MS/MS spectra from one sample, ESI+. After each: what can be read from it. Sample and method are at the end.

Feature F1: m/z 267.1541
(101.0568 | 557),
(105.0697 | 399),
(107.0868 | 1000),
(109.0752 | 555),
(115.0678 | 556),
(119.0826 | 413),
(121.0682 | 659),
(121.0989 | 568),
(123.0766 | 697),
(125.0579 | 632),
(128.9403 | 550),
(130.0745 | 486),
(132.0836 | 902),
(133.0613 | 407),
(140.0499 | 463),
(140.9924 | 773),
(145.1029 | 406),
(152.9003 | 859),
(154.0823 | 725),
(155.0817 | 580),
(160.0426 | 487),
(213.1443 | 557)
Low-mass fragments fit 105.0697 C8H9+. RT = 27.7 min

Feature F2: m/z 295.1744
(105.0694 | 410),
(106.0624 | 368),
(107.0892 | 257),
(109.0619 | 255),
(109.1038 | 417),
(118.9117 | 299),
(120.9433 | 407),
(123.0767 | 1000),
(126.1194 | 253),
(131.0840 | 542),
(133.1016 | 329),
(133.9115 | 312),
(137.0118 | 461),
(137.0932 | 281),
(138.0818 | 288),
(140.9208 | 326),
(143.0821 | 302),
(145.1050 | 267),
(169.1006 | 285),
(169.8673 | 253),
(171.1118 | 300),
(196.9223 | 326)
Low-mass fragments fit 133.1016 C10H13+. RT = 27.7 min

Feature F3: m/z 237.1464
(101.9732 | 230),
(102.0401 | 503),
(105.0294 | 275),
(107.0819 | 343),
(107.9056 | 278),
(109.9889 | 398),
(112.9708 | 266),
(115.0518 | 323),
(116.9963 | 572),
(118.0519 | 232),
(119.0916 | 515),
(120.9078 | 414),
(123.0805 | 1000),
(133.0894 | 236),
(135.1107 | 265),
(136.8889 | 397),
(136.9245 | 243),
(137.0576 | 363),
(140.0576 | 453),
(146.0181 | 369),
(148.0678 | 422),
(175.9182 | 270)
Not annotated. RT = 27.8 min

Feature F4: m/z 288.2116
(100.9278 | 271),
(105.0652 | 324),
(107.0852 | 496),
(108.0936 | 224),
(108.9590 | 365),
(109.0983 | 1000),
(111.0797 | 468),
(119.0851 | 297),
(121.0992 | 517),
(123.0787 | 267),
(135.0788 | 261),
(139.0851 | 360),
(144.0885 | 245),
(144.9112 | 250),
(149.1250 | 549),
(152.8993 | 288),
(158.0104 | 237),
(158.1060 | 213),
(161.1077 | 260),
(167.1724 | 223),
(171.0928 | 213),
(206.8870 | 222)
Unknown. RT = 27.8 min

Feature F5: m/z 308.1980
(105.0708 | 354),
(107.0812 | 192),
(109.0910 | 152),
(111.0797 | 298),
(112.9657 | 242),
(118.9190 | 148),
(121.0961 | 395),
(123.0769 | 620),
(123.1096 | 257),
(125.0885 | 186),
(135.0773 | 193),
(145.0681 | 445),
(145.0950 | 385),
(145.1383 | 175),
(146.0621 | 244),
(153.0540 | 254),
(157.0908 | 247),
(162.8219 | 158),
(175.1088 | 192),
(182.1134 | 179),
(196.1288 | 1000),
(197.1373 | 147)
Low-mass fragments fit 107.0812 C3H11N2O2+, 105.0708 C8H9+. RT = 27.9 min

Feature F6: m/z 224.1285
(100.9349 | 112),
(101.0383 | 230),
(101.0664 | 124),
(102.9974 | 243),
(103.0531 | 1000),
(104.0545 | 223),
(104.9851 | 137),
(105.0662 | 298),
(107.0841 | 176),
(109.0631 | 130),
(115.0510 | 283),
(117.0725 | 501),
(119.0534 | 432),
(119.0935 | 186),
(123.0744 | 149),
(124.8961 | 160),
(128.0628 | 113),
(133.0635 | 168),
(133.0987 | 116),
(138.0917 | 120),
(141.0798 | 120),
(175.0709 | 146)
The ion is C12H18NO3+. Much of the strong signal is not assigned to this ion. RT = 27.9 min

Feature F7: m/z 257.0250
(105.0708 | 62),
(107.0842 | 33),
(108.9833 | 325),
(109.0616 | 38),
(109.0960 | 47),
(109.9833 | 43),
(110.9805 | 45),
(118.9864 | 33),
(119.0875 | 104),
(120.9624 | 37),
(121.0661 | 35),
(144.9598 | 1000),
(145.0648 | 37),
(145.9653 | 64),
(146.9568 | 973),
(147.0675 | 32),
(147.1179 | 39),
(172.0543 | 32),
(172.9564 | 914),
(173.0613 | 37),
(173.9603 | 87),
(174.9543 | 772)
Likely inorganic or metal-containing ion. RT = 27.9 min

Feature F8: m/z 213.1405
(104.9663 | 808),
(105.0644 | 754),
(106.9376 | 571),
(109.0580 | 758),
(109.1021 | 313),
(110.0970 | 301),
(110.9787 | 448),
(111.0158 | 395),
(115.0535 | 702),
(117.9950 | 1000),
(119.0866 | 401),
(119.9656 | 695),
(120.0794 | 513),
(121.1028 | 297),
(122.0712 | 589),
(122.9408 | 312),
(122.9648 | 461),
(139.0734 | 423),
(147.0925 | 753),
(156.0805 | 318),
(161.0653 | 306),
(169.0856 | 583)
Low-mass fragments fit 119.0866 C9H11+, 109.1021 C8H13+. RT = 27.9 min

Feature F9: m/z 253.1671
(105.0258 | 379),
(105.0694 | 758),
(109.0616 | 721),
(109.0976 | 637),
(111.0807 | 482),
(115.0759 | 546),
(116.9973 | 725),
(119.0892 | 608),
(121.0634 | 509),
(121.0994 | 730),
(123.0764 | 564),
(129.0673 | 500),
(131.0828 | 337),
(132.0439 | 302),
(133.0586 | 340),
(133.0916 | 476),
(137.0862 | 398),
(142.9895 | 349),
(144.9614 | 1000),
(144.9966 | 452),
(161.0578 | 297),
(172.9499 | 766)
Low-mass fragments fit 105.0694 C8H9+. RT = 28.0 min

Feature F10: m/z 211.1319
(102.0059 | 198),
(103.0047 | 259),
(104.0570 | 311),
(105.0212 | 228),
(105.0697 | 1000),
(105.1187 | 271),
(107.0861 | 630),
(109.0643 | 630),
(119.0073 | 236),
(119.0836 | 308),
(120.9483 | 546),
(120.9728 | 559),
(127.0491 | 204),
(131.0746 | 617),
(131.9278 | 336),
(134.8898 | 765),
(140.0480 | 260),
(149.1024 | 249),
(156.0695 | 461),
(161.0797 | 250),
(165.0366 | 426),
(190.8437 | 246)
Low-mass fragments fit 107.0861 C8H11+, 105.0697 C8H9+. RT = 28.0 min

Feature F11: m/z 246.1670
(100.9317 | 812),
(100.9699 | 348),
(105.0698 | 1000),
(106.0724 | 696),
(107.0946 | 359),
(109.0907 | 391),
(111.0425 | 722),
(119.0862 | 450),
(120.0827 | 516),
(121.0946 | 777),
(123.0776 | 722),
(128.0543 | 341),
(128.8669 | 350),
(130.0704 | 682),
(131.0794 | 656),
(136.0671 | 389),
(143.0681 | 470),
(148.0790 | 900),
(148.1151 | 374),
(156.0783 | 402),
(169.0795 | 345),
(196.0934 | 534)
No confident match or formula. RT = 28.0 min

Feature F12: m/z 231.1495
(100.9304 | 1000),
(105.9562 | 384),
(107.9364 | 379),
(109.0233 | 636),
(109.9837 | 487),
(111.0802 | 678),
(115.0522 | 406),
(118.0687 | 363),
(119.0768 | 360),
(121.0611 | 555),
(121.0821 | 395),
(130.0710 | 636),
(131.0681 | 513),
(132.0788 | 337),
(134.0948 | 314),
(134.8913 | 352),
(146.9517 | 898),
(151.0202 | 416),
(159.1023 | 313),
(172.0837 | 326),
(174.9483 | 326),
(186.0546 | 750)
No annotation. RT = 28.1 min

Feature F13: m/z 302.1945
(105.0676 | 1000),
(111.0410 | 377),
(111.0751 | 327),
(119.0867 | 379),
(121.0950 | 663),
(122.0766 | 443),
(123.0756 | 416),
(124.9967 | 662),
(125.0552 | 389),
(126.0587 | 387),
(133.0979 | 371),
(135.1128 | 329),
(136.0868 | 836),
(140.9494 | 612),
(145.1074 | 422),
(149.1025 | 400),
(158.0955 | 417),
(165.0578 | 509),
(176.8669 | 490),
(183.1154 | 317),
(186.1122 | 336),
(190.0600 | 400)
Low-mass fragments fit 136.0868 C7H10N3+, 135.1128 C5H15N2O2+. RT = 28.1 min

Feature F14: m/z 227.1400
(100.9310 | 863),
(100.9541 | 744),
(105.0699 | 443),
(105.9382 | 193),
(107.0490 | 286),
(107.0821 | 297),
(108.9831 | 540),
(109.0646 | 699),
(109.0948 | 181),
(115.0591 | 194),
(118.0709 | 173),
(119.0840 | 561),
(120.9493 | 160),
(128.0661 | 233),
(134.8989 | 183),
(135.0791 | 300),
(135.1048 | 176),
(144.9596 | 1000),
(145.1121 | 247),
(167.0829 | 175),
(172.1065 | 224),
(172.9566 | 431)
Tentative composition C11H19N2O3+. The call may need more than this one scan. Much of the strong signal is not assigned to this ion. RT = 28.1 min

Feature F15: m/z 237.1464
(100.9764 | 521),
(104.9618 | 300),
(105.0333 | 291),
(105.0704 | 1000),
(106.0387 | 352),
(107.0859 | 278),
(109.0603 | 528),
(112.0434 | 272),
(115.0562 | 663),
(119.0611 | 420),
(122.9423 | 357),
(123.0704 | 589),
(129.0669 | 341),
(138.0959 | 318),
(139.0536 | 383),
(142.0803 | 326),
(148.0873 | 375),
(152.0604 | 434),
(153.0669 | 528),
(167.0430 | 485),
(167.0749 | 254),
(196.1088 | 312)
Unknown. RT = 28.1 min

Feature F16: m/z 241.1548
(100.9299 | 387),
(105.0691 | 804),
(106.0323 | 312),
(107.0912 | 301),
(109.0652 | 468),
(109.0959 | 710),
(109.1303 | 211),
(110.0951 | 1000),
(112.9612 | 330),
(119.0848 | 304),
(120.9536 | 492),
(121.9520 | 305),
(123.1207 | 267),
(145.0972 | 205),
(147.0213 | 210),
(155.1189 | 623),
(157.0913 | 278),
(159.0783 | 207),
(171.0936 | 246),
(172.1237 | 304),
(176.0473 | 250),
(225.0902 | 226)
Tentative composition C12H21N2O3+. Much of the strong signal is not assigned to this ion. RT = 28.2 min

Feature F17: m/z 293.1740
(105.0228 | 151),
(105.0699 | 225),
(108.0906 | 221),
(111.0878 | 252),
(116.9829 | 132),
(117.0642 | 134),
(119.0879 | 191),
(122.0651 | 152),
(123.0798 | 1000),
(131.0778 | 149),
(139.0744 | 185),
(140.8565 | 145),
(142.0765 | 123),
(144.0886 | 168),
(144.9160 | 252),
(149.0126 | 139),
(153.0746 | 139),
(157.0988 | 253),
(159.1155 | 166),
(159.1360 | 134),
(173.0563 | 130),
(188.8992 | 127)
Low-mass fragments fit 105.0699 C8H9+. RT = 28.2 min

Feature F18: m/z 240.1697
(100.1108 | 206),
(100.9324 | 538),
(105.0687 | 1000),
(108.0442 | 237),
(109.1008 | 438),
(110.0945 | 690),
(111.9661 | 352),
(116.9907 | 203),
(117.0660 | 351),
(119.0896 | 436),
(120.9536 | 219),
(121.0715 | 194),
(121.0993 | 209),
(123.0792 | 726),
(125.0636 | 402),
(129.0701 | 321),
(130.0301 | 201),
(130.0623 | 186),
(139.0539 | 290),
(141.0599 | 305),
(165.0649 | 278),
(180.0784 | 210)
Low-mass fragments fit 109.1008 C8H13+. RT = 28.3 min

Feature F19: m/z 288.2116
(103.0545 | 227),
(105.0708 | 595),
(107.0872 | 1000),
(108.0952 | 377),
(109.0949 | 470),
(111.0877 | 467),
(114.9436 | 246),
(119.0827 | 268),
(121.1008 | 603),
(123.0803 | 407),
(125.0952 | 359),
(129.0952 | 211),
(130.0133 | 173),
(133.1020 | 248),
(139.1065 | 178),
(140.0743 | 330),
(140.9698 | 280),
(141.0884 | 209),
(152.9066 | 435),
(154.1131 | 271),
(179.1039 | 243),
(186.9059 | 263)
Not annotated. RT = 28.3 min

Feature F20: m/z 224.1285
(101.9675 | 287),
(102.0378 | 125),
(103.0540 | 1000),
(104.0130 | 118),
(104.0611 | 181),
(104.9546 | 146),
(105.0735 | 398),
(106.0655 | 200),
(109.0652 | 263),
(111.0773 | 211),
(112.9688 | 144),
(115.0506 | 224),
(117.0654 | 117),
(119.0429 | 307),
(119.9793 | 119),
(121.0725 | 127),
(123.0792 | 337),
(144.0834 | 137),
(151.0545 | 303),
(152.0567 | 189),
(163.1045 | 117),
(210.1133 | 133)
The ion is C12H18NO3+. Much of the strong signal is not assigned to this ion. RT = 28.4 min

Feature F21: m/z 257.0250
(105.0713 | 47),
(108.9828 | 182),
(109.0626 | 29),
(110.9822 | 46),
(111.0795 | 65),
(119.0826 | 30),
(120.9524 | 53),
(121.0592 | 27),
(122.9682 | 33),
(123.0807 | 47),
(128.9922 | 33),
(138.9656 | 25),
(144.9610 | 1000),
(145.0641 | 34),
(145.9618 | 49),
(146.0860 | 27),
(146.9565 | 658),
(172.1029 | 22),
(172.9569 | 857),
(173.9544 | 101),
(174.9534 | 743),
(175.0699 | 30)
Likely inorganic or metal-containing ion. RT = 28.4 min

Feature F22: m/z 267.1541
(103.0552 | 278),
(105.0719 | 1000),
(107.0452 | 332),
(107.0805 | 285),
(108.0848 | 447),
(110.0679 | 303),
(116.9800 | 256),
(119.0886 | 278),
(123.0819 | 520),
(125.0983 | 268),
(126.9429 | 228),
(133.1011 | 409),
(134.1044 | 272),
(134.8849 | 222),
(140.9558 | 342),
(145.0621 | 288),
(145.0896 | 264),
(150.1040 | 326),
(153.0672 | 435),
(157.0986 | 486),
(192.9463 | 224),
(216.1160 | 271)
Low-mass fragments fit 133.1011 C10H13+, 103.0552 C8H7+. RT = 28.4 min

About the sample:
Listed for the study as a whole: rat, mouse
Acquired on: 6530 QTOF/MS
Preparation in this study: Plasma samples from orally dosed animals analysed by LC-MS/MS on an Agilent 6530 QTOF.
Time: 2 h
Material: plasma
Project: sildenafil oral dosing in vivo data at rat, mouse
